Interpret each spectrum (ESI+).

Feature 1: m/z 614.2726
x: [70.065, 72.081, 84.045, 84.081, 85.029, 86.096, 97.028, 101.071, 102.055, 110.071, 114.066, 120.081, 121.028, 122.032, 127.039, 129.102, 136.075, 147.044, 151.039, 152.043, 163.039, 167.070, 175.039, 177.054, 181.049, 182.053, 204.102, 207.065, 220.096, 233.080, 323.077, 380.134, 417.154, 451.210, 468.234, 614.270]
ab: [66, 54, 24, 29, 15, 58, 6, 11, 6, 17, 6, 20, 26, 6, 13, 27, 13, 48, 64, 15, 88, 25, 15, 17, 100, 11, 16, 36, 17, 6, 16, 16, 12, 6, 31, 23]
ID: By mass alone: 129.102 C6H13N2O+, 120.081 C8H10N+, 114.066 C4H8N3O+, 110.071 C5H8N3+, 102.055 C4H8NO2+, 101.071 C4H9N2O+, 97.028 C5H5O2+, 86.096 C5H12N+, 85.029 C4H5O2+, 84.081 C5H10N+, 84.045 C4H6NO+, 72.081 C4H10N+, 70.065 C4H8N+. Commonly read as 120.081 (phenylalanine immonium), 110.071 (histidine immonium), 86.096 (leucine or isoleucine immonium), though other structures fit. Elutes at 2.5 min.

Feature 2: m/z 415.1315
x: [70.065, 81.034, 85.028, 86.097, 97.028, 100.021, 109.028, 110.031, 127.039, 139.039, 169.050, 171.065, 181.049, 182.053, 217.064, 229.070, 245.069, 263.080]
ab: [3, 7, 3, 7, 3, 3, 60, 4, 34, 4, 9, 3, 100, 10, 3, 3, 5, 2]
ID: By mass alone: 109.028 C6H5O2+, 86.097 C5H12N+, 81.034 C5H5O+. Elutes at 2.7 min.

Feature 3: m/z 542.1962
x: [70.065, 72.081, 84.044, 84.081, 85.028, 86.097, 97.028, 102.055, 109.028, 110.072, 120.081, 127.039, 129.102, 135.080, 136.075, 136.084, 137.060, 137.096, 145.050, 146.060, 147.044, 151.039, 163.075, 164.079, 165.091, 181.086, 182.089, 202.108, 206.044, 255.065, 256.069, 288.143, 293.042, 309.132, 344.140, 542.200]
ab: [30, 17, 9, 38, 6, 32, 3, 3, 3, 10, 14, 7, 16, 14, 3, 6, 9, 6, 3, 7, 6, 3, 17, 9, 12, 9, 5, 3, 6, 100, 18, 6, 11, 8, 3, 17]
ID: By mass alone: 120.081 C8H10N+, 86.097 C5H12N+, 85.028 C4H5O2+, 84.081 C5H10N+, 84.044 C4H6NO+, 72.081 C4H10N+, 70.065 C4H8N+. Commonly read as 86.097 (leucine or isoleucine immonium), 84.081 (lysine or pipecolate immonium), 70.065 (proline immonium), though other structures fit. Elutes at 2.4 min.

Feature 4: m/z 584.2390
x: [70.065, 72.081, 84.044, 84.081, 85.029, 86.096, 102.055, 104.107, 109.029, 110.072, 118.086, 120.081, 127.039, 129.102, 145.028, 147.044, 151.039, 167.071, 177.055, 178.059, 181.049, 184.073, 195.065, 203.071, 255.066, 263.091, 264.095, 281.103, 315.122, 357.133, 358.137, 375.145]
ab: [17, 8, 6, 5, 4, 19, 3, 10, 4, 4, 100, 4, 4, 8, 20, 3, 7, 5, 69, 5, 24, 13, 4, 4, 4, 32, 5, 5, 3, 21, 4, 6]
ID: By mass alone: 118.086 C5H12NO2+, 104.107 C5H14NO+, 86.096 C5H12N+, 84.044 C4H6NO+, 72.081 C4H10N+, 70.065 C4H8N+. Commonly read as 70.065 (proline immonium), though other structures fit. Elutes at 2.5 min.

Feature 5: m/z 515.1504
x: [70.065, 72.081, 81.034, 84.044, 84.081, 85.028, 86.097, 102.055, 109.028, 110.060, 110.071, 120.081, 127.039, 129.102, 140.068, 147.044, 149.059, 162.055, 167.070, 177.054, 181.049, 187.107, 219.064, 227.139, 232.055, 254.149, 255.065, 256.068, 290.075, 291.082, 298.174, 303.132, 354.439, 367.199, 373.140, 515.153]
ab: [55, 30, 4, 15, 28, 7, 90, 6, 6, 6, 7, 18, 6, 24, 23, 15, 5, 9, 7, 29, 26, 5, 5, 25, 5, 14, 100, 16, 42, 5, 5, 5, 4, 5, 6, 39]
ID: By mass alone: 129.102 C6H13N2O+, 120.081 C8H10N+, 109.028 C6H5O2+, 102.055 C4H8NO2+, 86.097 C5H12N+, 85.028 C4H5O2+, 84.081 C5H10N+, 84.044 C4H6NO+, 72.081 C4H10N+, 70.065 C4H8N+. Commonly read as 120.081 (phenylalanine immonium), 86.097 (leucine or isoleucine immonium), 84.081 (lysine or pipecolate immonium), though other structures fit. Elutes at 2.8 min.

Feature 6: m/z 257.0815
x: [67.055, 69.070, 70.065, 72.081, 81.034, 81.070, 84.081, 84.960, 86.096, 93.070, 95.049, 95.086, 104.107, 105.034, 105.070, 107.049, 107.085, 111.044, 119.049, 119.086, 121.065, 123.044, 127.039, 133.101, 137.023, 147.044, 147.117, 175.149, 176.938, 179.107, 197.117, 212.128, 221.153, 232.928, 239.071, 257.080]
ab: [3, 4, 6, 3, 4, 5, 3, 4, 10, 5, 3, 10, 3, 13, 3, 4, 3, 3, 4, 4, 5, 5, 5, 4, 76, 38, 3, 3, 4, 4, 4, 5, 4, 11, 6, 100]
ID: By mass alone: 121.065 C8H9O+, 107.049 C7H7O+, 93.070 C7H9+, 86.096 C5H12N+, 81.034 C5H5O+, 70.065 C4H8N+, 69.070 C5H9+. Elutes at 2.5 min.

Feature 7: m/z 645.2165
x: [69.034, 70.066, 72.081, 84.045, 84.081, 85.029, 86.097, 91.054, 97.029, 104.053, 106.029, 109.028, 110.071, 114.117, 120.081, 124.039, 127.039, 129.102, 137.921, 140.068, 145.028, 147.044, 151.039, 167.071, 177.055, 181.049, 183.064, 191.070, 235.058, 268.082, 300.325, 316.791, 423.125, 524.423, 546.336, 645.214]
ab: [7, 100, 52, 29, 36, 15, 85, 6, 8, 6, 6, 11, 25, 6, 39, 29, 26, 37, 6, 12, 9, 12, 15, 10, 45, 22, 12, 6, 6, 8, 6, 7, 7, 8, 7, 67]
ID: By mass alone: 129.102 C6H13N2O+, 120.081 C8H10N+, 110.071 C5H8N3+, 97.029 C5H5O2+, 91.054 C7H7+, 86.097 C5H12N+, 85.029 C4H5O2+, 84.081 C5H10N+, 84.045 C4H6NO+, 72.081 C4H10N+, 70.066 C4H8N+, 69.034 C4H5O+. Commonly read as 120.081 (phenylalanine immonium), 110.071 (histidine immonium), 86.097 (leucine or isoleucine immonium), though other structures fit. Elutes at 3.0 min.

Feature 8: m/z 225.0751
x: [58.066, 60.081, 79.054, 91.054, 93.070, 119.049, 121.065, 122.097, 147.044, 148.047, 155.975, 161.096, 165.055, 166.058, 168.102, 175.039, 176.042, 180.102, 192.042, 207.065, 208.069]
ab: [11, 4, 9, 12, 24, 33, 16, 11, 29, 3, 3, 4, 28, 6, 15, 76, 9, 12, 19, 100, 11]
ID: Likely Sinapic acid, COc1cc(C=CC(=O)O)cc(OC)c1O (C11H12O5, [M+H]+). Likely class: Cinnamic acids and derivatives. Elutes at 2.8 min.
Peak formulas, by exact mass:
- m/z 207.065 C11H11O4+ (loss of H2O)
- m/z 192.042 C10H8O4+•
- m/z 175.039 C10H7O3+ (loss of CH6O2)
- m/z 165.055 C9H9O3+ (loss of C2H4O2)
- m/z 147.044 C9H7O2+ coumaroyl acylium
- m/z 121.065 C8H9O+
- m/z 119.049 C8H7O+
- m/z 93.070 C7H9+
- m/z 91.054 C7H7+ benzyl/tropylium
- m/z 79.054 C6H7+
Chance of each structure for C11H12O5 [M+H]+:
- Sinapic acid, COc1cc(C=CC(=O)O)cc(OC)c1O, p=77%
- 3-(4-hydroxy-2,5-dimethoxyphenyl)prop-2-enoic acid, COc1cc(C=CC(=O)O)c(OC)cc1O, p=4%
- 3-(3,4-dihydroxy-5-methoxyphenyl)-2-methylprop-2-enoic acid, COc1cc(C=C(C)C(=O)O)cc(O)c1O, p=3%
- other, p=16%

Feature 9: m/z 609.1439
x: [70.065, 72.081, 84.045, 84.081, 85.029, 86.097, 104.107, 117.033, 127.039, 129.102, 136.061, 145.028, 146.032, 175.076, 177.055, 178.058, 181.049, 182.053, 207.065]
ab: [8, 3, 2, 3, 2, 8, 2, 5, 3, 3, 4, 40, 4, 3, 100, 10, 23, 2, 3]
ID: Ion formula probably C27H29O16+. Elutes at 3.0 min.
Peak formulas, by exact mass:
- m/z 181.049 C9H9O4+
- m/z 177.055 C10H9O3+
- m/z 145.028 C9H5O2+
- m/z 117.033 C8H5O+

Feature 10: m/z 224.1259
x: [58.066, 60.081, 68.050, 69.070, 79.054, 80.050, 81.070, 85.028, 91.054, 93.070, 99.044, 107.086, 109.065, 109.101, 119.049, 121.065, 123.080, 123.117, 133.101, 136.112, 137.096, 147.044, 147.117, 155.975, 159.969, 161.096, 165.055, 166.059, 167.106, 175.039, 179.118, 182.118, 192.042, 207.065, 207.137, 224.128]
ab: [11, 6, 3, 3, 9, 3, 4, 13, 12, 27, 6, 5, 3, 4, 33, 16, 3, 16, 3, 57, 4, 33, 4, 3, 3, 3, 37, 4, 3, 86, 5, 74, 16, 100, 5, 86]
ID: By mass alone: 123.117 C9H15+, 85.028 C4H5O2+, 60.081 C3H10N+, 58.066 C3H8N+. Elutes at 2.6 min.

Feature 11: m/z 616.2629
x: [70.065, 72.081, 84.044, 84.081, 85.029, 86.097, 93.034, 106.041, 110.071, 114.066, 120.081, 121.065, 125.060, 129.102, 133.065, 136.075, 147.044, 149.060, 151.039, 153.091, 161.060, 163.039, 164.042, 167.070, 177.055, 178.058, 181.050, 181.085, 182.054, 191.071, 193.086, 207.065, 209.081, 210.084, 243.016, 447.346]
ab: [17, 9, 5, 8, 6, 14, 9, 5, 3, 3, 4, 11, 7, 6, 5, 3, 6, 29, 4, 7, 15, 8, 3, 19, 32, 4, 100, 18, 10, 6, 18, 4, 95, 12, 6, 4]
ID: By mass alone: 125.060 C7H9O2+, 121.065 C8H9O+, 93.034 C6H5O+, 86.097 C5H12N+, 85.029 C4H5O2+, 84.081 C5H10N+, 84.044 C4H6NO+, 72.081 C4H10N+, 70.065 C4H8N+. Commonly read as 70.065 (proline immonium), though other structures fit. Elutes at 2.4 min.

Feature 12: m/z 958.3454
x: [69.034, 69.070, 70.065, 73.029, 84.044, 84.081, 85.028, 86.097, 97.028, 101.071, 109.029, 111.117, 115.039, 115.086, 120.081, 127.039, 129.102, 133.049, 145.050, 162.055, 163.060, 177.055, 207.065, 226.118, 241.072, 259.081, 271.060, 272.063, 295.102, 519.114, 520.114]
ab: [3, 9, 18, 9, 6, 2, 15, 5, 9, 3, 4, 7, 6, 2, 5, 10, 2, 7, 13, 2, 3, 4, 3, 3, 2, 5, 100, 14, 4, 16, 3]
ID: By mass alone: 115.039 C5H7O3+, 111.117 C8H15+, 97.028 C5H5O2+, 86.097 C5H12N+, 85.028 C4H5O2+, 84.044 C4H6NO+, 73.029 C3H5O2+, 70.065 C4H8N+, 69.070 C5H9+. Commonly read as 70.065 (proline immonium), though other structures fit. Elutes at 3.0 min.

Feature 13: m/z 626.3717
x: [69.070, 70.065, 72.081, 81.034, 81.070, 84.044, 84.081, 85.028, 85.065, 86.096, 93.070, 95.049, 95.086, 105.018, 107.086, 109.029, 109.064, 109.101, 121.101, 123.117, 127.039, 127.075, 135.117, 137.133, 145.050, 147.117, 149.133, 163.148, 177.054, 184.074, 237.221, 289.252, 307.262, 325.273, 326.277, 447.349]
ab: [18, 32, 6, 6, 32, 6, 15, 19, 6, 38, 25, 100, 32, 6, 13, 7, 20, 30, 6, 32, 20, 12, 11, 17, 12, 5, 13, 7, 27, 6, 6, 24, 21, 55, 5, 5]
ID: By mass alone: 163.148 C12H19+, 149.133 C11H17+, 147.117 C11H15+, 137.133 C10H17+, 135.117 C10H15+, 127.075 C7H11O2+, 123.117 C9H15+, 121.101 C9H13+, 109.101 C8H13+, 109.029 C6H5O2+, 107.086 C8H11+, 105.018 C3H5O4+, 95.086 C7H11+, 95.049 C6H7O+, 93.070 C7H9+, 86.096 C5H12N+, 85.065 C5H9O+, 85.028 C4H5O2+, 84.081 C5H10N+, 84.044 C4H6NO+, 81.070 C6H9+, 81.034 C5H5O+, 72.081 C4H10N+, 70.065 C4H8N+, 69.070 C5H9+. Commonly read as 70.065 (proline immonium), though other structures fit. Candidate ion formulas, none certain: C29H56NO13+, score 0.27. Elutes at 3.2 min.

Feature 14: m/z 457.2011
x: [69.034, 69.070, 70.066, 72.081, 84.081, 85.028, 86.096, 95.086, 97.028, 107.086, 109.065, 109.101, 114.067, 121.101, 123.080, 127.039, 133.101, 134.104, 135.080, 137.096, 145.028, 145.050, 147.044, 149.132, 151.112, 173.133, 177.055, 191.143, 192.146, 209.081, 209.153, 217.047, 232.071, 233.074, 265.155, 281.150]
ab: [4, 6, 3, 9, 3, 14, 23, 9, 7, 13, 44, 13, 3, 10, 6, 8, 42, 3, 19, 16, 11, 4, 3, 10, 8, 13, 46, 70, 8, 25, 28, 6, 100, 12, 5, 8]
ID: By mass alone: 173.133 C13H17+, 151.112 C10H15O+, 149.132 C11H17+, 137.096 C9H13O+, 133.101 C10H13+, 121.101 C9H13+, 109.101 C8H13+, 109.065 C7H9O+, 107.086 C8H11+, 97.028 C5H5O2+, 95.086 C7H11+, 86.096 C5H12N+, 85.028 C4H5O2+, 72.081 C4H10N+, 69.070 C5H9+. Commonly read as 86.096 (leucine or isoleucine immonium), though other structures fit. Elutes at 3.0 min.

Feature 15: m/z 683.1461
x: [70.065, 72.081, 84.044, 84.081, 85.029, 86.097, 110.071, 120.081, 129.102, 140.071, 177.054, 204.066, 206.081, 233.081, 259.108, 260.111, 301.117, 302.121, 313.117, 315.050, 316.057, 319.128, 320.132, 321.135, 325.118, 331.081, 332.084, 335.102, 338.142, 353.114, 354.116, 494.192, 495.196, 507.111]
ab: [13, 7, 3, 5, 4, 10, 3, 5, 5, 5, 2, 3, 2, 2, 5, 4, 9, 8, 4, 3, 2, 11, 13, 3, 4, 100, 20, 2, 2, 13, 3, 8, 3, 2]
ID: By mass alone: 86.097 C5H12N+, 72.081 C4H10N+, 70.065 C4H8N+. Elutes at 2.5 min.

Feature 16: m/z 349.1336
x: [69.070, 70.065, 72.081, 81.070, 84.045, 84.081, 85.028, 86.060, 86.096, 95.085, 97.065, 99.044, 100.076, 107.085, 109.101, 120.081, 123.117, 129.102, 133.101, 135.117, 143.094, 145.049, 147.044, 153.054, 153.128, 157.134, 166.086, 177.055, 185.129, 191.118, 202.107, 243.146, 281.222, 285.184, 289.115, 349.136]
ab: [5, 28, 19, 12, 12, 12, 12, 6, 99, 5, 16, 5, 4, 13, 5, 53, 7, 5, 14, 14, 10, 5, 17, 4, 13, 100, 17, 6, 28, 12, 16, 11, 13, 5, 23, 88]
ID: By mass alone: 157.134 C8H17N2O+, 153.128 C10H17O+, 135.117 C10H15+, 133.101 C10H13+, 123.117 C9H15+, 120.081 C8H10N+, 107.085 C8H11+, 97.065 C6H9O+, 86.096 C5H12N+, 86.060 C4H8NO+, 85.028 C4H5O2+, 84.081 C5H10N+, 84.045 C4H6NO+, 81.070 C6H9+, 72.081 C4H10N+, 70.065 C4H8N+, 69.070 C5H9+. Commonly read as 120.081 (phenylalanine immonium), 86.096 (leucine or isoleucine immonium), 70.065 (proline immonium), though other structures fit. Elutes at 2.4 min.

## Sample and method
Organism or sample type: Mus musculus
Instrument: Q Exactive
Study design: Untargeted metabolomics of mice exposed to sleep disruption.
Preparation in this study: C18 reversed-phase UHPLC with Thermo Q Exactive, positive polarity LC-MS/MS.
Strain: C57BL/6N
Method: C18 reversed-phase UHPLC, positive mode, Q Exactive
Treatment: sleep disruption (group not specified)
Study: ONR MouseStudy
Keywords: Sleep disruption
